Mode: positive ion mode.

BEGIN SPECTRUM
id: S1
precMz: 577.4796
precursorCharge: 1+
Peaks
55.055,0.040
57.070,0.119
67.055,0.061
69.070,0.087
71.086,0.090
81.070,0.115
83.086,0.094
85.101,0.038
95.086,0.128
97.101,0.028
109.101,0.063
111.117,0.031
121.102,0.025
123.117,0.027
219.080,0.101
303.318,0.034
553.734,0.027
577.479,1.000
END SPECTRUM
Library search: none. No formula scored well. Small ions: 123.117 C9H15+, 121.102 C9H13+, 111.117 C8H15+, 109.101 C8H13+, 97.101 C7H13+, 95.086 C7H11+, 85.101 C6H13+, 83.086 C6H11+, 81.070 C6H9+, 71.086 C5H11+, 69.070 C5H9+, 67.055 C5H7+. RT 6.4 min.

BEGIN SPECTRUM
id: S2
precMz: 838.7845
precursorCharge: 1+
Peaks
67.055,0.133 [C5H7+]
69.070,0.269 [C5H9+]
71.086,0.380 [C5H11+]
74.097,0.151
81.070,0.270 [C6H9+]
83.086,0.302 [C6H11+]
85.102,0.220 [C6H13+]
95.086,0.352 [C7H11+]
97.101,0.217 [C7H13+]
109.101,0.245 [C8H13+]
111.117,0.148 [C8H15+]
123.117,0.178 [C9H15+]
284.295,0.904 [C18H38NO+]
299.257,0.302
303.333,0.097
313.273,0.275
327.291,0.078
537.487,1.000
END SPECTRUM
Ion formula C52H104NO6+; adduct and structure open. Likely class: Glycerolipids. RT 6.4 min.

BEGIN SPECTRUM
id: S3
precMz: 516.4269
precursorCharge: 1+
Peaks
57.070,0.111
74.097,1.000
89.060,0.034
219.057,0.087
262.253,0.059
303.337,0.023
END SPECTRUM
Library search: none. Formula candidates: C29H58NO6+ (42% of fragment height). Small ions: 74.097 C4H12N+. RT 6.4 min.

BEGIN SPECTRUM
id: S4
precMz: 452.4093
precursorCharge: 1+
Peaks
55.055,0.036 [C4H7+]
57.070,0.043 [C4H9+]
69.070,0.052 [C5H9+]
71.086,0.028 [C5H11+]
74.097,0.025 [C4H12N+]
81.070,0.047 [C6H9+]
83.086,0.030 [C6H11+]
89.060,0.046
95.086,0.037 [C7H11+]
184.206,0.049 [C12H26N+]
212.237,0.065
218.879,0.055
222.186,0.026 [C14H24NO+]
240.195,0.033
268.228,0.042 [C16H30NO2+ (loss of C12H24O)]
424.416,0.033 [C27H54NO2+ (loss of CO)]
434.399,0.232
452.410,1.000 [C28H54NO3+ (precursor)]
END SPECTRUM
Ion formula C28H54NO3+; adduct and structure open. RT 6.5 min.

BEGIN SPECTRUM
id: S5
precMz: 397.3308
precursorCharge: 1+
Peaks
57.070,0.373 [C4H9+]
71.086,0.456 [C5H11+]
81.070,0.586 [C6H9+]
109.065,0.376 [C7H9O+]
127.075,0.323 [C7H11O2+]
155.070,1.000 [C8H11O3+]
173.081,0.068 [C8H13O4+]
END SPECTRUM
Ion C24H45O4+, likely [M+H]+ of C24H44O4; structure open. RT 6.6 min.
Possible structures for C24H44O4 [M+H]+ (probability): bis(2-ethylhexyl) cyclohexane-1,2-dicarboxylate, CCCCC(CC)COC(=O)C1CCCCC1C(=O)OCC(CC)CCCC (0.17) | bis(6-methylheptyl) cyclohexane-1,2-dicarboxylate, CC(C)CCCCCOC(=O)C1CCCCC1C(=O)OCCCCCC(C)C (0.13) | bis(2-ethylhexyl) 2-methyl-5-methylidenehexanedioate, C=C(CCC(C)C(=O)OCC(CC)CCCC)C(=O)OCC(CC)CCCC (0.03) | other (0.67)

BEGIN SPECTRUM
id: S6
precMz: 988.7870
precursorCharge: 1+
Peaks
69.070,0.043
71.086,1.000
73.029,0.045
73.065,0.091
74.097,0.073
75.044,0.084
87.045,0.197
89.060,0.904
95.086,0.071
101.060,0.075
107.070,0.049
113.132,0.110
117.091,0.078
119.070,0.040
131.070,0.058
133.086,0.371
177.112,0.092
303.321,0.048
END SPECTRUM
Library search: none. No formula scored well. Small ions: 133.086 C6H13O3+, 131.070 C6H11O3+, 113.132 C8H17+, 101.060 C5H9O2+, 95.086 C7H11+, 89.060 C4H9O2+, 87.045 C4H7O2+, 75.044 C3H7O2+, 74.097 C4H12N+, 73.065 C4H9O+, 71.086 C5H11+. RT 6.7 min.

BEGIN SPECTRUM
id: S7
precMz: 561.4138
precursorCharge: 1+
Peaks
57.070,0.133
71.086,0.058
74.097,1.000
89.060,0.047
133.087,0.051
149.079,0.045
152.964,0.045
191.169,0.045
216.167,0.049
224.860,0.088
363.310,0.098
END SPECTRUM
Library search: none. No formula scored well. Small ions: 133.087 C6H13O3+, 74.097 C4H12N+, 71.086 C5H11+, 57.070 C4H9+. RT 6.7 min.

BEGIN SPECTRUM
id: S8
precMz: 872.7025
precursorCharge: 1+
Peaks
69.071,0.054 [C5H9+]
71.086,1.000 [C5H11+]
73.029,0.031
73.065,0.082 [C4H9O+]
74.097,0.101
75.045,0.073 [C3H7O2+]
83.049,0.034
87.044,0.141 [C4H7O2+]
89.060,0.759
95.086,0.054 [C7H11+]
101.060,0.074 [C5H9O2+]
107.070,0.026
109.101,0.026
113.133,0.097 [C8H17+]
117.091,0.048 [C6H13O2+]
131.070,0.047 [C6H11O3+]
133.086,0.296
177.112,0.071
END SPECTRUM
Ion C46H98NO13+, likely [M+NH4]+ of C46H94O13; structure open. RT 6.7 min.

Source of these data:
Organism: Streptomyces sp.
MS platform: Q Exactive HF
Title: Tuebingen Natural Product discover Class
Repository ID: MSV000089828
